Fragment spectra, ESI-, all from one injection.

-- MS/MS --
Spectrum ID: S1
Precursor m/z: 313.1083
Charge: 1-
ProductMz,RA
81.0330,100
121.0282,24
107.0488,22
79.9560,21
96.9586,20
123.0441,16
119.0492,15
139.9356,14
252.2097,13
The ion is C18H17O5-. Much of the strong signal is not assigned to this ion. Retention time: 223 s. Energy setting: 60.

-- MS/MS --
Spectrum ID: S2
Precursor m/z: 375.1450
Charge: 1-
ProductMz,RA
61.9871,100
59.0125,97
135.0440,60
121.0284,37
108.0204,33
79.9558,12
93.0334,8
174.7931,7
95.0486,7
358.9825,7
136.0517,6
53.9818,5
Ion formula probably C20H23O7-. This scan alone may not settle the call. Retention time: 225 s. Energy setting: 60.

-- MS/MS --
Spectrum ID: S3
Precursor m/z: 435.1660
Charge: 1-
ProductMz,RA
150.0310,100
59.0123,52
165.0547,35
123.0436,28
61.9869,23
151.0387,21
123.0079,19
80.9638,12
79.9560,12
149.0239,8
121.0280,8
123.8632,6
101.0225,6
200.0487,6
Ion formula probably C22H27O9-. This ion alone may not settle the call. Retention time: 225 s. Energy setting: 60.

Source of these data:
Organism or sample type: Rattus norvegicus
Mass spectrometer: Thermo Q Exactive Orbitrap
Preparation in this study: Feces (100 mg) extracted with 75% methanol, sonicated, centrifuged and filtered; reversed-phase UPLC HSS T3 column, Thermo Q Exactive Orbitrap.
Run details: health: CCl4-induced liver fibrosis; time: 2 weeks; treatment: normal saline (CCl4 model control); material: feces; chromatography: Reversed phase; ACQUITY UPLC HSS T3 (100 x 2.1mm, 1.8um)
Data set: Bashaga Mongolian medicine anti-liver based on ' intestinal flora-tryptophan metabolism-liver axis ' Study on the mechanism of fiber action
